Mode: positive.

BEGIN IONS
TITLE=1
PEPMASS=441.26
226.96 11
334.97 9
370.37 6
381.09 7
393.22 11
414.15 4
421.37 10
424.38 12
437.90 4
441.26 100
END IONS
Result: Ion formula probably C22H42KO6+. This ion alone may not settle the call. Eluted at 7.8 min.

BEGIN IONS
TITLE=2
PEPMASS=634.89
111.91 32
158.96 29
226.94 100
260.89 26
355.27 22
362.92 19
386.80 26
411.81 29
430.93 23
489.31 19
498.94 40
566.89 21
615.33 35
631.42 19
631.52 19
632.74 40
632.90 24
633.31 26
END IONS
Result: Likely inorganic or metal-containing ion. Estimated probability 0.65. Eluted at 8.0 min.

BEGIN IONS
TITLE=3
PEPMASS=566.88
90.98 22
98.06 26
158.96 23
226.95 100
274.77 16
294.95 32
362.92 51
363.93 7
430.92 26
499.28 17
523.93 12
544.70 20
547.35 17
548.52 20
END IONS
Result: Likely inorganic or metal-containing ion. Estimated probability 0.65. Eluted at 8.3 min.

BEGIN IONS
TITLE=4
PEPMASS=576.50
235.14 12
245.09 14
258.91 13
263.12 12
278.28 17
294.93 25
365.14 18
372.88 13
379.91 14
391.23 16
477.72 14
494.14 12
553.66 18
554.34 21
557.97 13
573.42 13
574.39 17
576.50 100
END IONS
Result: Ion formula probably C34H67NNaO4+. This ion alone may not settle the call. Eluted at 8.4 min.

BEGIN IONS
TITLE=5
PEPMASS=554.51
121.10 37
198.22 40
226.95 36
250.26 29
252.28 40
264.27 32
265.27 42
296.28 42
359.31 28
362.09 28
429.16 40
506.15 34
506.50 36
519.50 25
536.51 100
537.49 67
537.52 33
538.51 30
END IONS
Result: Ion formula probably C34H68NO4+. Eluted at 8.4 min.

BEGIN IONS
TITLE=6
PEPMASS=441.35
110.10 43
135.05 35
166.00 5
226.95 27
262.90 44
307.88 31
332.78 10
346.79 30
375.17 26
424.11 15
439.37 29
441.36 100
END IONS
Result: Ion formula probably C24H50NaO5+. This ion alone may not settle the call. Eluted at 8.4 min.

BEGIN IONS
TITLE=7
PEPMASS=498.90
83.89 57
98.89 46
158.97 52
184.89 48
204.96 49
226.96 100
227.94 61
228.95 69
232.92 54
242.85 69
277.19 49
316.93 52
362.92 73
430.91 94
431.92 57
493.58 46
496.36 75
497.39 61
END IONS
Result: Likely inorganic or metal-containing ion. Estimated probability 0.65. Eluted at 8.5 min.

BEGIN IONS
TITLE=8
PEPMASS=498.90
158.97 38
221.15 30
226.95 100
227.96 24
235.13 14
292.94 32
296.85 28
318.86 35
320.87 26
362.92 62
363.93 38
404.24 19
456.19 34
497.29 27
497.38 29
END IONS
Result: Likely inorganic or metal-containing ion. Estimated probability 0.65. Eluted at 8.5 min.

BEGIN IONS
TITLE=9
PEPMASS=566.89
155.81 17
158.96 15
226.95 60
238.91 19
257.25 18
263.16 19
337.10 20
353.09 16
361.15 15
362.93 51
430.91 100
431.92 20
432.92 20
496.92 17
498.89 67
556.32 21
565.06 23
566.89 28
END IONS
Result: Likely inorganic or metal-containing ion. Estimated probability 0.65. Eluted at 8.6 min.

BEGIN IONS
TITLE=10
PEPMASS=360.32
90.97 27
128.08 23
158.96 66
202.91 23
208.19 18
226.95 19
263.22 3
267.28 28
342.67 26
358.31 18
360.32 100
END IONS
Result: Ion formula probably C22H43NNaO+. This ion alone may not settle the call. Eluted at 8.7 min.

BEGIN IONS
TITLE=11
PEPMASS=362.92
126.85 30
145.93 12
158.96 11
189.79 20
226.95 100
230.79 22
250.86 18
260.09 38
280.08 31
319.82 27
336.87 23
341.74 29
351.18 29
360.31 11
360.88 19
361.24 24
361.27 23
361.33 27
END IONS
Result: Likely inorganic or metal-containing ion. Estimated probability 0.65. Eluted at 8.9 min.

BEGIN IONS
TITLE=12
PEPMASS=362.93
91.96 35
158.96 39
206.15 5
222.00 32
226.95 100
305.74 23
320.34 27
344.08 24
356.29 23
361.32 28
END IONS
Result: Likely inorganic or metal-containing ion. This scan alone may not settle the call. Estimated probability 0.71. Eluted at 8.9 min.

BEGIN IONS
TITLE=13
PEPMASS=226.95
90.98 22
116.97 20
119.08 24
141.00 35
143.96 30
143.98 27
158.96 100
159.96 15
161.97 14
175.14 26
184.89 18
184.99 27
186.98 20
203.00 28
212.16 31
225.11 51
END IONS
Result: Likely inorganic or metal-containing ion. Estimated probability 0.65. Eluted at 9.0 min.

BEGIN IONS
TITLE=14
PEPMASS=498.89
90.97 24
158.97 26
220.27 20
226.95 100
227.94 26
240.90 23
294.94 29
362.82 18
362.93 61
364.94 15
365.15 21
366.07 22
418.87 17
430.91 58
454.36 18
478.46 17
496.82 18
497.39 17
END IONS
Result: Likely inorganic or metal-containing ion. Estimated probability 0.65. Eluted at 9.0 min.

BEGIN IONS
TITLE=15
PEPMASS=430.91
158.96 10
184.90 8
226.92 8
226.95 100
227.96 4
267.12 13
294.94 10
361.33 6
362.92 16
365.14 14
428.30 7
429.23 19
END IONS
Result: Likely inorganic or metal-containing ion. Estimated probability 0.80. Eluted at 9.5 min.

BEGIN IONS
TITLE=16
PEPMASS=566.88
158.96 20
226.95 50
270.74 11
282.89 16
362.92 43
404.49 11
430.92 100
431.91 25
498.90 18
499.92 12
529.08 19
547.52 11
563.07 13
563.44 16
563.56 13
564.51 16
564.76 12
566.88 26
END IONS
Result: Likely inorganic or metal-containing ion. Estimated probability 0.65. Eluted at 9.6 min.

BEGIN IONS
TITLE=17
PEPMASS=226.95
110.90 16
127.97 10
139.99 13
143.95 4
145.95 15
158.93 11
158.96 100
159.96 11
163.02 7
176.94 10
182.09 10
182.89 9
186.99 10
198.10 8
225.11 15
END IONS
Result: Likely inorganic or metal-containing ion. Estimated probability 0.65. Eluted at 9.9 min.

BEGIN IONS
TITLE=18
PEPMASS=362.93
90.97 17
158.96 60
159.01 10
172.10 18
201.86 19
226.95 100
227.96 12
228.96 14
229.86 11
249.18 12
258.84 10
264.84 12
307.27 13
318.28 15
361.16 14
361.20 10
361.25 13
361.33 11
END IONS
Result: Likely inorganic or metal-containing ion. This scan alone may not settle the call. Estimated probability 0.75. Eluted at 9.9 min.

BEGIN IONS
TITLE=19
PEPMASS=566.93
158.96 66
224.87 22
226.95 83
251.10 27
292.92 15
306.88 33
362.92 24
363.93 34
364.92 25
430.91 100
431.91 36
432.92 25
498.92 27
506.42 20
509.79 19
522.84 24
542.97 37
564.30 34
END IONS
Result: Likely inorganic or metal-containing ion. Estimated probability 0.65. Eluted at 10.0 min.

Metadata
Sample origin: Homo sapiens
Mass spectrometer: maXis
Preparation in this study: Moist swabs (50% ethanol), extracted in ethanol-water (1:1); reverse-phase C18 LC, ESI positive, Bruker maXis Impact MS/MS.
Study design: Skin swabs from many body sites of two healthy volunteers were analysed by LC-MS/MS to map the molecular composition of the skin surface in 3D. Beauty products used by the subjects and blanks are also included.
Material: skin swab
Project: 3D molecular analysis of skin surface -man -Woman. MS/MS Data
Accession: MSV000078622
